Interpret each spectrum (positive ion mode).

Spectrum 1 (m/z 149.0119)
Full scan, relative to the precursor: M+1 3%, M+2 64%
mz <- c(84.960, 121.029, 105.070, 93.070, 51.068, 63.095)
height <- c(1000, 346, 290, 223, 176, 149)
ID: No confident formula. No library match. Retention 855 s. CE 30.

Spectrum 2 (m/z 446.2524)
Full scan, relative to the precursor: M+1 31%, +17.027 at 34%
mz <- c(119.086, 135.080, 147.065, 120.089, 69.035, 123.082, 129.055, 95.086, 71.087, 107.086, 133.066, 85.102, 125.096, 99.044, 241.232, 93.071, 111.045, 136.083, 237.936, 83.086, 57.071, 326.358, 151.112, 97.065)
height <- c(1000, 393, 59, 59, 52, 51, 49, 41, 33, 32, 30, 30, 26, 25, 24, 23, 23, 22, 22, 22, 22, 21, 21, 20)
ion <- c("C9H11+", "C9H11O+", "C6H11O4+", NA, "C4H5O+", "C8H11O+", "C6H9O3+", "C7H11+", NA, NA, NA, NA, NA, NA, NA, NA, NA, NA, NA, NA, NA, NA, NA, NA)
ID: Ion C25H36NO6+, likely [M+NH4]+ of C25H32O6; structure open. (p = 0.87). Retention 856 s. CE 30.
Ranked candidates for C25H32O6 [M+NH4]+: Cc1ccc(C2OC(C(O)CO)C3OC(c4ccc(C)c(C)c4)OC(C)C3O2)cc1C (13%) | Cc1ccc(C2OC3COC(c4ccc(C(C)C)cc4)OC3C(C(O)CO)O2)cc1C (9%) | Cc1ccc(C2OCC3OC(c4ccc(C(C)C)cc4)OC(C(O)CO)C3O2)cc1C (5%) | other (73%)

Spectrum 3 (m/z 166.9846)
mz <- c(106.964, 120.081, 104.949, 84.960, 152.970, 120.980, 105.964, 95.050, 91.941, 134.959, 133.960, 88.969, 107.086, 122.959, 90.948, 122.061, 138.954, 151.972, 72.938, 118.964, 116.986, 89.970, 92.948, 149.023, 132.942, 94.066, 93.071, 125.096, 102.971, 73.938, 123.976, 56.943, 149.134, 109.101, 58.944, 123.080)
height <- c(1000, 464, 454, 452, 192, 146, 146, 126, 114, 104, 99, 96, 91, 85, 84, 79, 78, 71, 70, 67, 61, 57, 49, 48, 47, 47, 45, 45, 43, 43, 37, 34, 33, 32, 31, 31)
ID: Likely inorganic or metal-containing ion. (p = 0.80). Retention 865 s. CE 30.

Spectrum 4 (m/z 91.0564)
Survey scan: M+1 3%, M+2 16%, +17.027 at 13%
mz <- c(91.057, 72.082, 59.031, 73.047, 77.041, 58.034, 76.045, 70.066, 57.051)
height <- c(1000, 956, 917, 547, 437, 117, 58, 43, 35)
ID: Mass differences fit H2O to 73.047, CH4O to 59.031. No confident formula. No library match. Retention 866 s. CE 30.

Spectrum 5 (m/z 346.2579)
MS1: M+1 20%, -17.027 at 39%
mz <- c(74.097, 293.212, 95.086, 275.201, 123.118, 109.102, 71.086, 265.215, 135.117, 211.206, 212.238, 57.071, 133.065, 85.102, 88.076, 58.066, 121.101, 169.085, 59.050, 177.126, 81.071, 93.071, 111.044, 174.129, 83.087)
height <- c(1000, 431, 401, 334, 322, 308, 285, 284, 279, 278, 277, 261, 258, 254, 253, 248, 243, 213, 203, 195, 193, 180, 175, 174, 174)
ion <- c("C4H12N+", "C18H29O3+ loss of 2 H2O + NH3", "C7H11+", "C18H27O2+ loss of H9NO3", "C9H15+", "C8H13+", "C5H11+", NA, "C10H15+", "C14H27O+", "C14H30N+", "C4H9+", "C9H9O+", "C6H13+", "C4H10NO+", "C3H8N+", "C9H13+", NA, "C3H7O+", NA, "C6H9+", "C7H9+", "C6H7O2+", "C12H16N+", "C6H11+")
ID: Tentative composition C18H36NO5+. (p = 0.87). Retention 870 s. CE 30.

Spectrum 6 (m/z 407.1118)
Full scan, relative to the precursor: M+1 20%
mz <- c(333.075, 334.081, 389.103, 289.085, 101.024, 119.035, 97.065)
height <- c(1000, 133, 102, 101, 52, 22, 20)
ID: Mass differences fit H2O to 389.103. By mass alone: 101.024 C4H5O3+. No confident formula. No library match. Retention 873 s. CE 30.

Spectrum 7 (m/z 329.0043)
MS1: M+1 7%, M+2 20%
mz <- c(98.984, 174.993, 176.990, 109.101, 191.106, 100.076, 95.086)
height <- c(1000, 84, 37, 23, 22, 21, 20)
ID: Formula candidates: C6H11N4O8P2+ (58% of fragment height). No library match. Retention 875 s. CE 30.

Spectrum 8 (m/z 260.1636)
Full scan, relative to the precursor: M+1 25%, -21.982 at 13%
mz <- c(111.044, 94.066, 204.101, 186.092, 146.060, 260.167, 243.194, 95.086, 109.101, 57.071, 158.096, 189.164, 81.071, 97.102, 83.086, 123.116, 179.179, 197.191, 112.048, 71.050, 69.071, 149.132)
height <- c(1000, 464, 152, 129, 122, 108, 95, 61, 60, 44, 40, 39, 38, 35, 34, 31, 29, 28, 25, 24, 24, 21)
ion <- c("C6H7O2+", "C6H8N+", NA, "C12H12NO+ loss of C4H10O", "C9H8NO+", "C16H22NO2+ precursor", NA, "C7H11+", "C8H13+", "C4H9+", "C11H12N+", NA, NA, NA, NA, NA, NA, NA, NA, NA, NA, NA)
ID: Ion C16H22NO2+, likely [M+H]+ of C16H21NO2; structure open. (p = 0.85). Retention 884 s. CE 30.

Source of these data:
Organism: Homo sapiens
MS platform: Agilent 6545 QTOF
Extract: 80% methanol
Strain: MDA-MB-231
Genotype: control (empty vector)
Material: breast cancer cells
This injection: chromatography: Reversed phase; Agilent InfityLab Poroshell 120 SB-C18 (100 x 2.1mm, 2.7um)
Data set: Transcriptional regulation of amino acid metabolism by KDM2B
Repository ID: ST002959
